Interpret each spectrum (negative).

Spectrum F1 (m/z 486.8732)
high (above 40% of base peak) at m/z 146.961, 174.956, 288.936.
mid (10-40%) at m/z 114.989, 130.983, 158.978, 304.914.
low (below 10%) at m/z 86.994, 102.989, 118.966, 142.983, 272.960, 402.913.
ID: Likely inorganic or metal-containing ion. Confidence 0.80.

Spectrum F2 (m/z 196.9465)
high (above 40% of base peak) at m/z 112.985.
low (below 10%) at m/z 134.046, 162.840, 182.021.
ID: Likely inorganic or metal-containing ion. Confidence 0.65.

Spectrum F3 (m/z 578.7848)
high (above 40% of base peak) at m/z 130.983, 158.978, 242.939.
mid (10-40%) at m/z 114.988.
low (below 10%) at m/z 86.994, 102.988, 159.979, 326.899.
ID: Likely inorganic or metal-containing ion. Confidence 0.80.

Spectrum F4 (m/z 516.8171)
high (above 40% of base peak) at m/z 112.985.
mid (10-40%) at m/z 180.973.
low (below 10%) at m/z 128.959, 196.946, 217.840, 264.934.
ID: Likely inorganic or metal-containing ion. Confidence 0.80.

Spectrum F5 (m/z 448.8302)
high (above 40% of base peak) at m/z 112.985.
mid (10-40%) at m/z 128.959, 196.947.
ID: Likely inorganic or metal-containing ion. Confidence 0.80.

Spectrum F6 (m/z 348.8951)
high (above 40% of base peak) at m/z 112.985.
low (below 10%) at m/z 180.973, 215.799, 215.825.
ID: Likely salt cluster ion: C5H3O8F3NaK2-. Confidence 0.91.

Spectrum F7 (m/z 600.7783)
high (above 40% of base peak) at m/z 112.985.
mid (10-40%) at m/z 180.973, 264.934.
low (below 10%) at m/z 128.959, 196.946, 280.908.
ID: Likely inorganic or metal-containing ion. Confidence 0.80.

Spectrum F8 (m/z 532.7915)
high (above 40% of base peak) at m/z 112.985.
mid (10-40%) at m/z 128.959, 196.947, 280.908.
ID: Likely inorganic or metal-containing ion. Confidence 0.80.

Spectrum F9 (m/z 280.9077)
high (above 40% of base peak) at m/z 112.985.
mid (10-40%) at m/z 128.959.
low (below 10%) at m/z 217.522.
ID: Likely salt cluster ion: C4H4O8NaK2-. Confidence 0.94.

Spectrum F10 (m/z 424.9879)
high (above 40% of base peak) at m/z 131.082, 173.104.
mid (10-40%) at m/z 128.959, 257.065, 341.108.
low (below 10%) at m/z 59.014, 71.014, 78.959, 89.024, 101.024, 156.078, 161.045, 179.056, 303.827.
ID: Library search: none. Tentative formulas, best first: C10H14BrN6O6S- (73% of fragment height). By mass alone: 173.104 C6H13N4O2-, 161.045 C6H9O5-, 131.082 C5H11N2O2-, 89.024 C3H5O3-, 71.014 C3H3O2-, 59.014 C2H3O2-.

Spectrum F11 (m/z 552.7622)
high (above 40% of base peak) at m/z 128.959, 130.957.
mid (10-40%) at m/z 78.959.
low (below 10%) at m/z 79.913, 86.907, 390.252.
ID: Likely inorganic or metal-containing ion. Confidence 0.65.

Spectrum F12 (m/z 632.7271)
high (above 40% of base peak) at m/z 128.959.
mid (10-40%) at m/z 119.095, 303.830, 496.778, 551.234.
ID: Likely inorganic or metal-containing ion. Confidence 0.65.

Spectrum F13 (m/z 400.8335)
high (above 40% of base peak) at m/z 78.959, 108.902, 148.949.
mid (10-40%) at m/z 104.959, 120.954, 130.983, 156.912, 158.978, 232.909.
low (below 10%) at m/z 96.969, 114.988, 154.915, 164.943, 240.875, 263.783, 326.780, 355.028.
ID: Likely inorganic or metal-containing ion. Confidence 0.65.

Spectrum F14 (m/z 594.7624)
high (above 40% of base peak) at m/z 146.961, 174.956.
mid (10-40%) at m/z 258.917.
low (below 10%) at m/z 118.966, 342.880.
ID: Likely inorganic or metal-containing ion. Confidence 0.65.

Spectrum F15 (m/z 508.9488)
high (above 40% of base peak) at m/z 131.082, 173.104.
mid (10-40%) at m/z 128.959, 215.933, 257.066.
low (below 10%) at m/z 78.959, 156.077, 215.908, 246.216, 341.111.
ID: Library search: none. Formula: undetermined. By mass alone: 173.104 C6H13N4O2-, 131.082 C5H11N2O2-.

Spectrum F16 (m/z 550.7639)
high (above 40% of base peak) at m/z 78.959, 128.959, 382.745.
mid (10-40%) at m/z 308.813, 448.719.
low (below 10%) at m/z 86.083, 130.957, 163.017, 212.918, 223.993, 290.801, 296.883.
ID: Likely inorganic or metal-containing ion. Confidence 0.65.
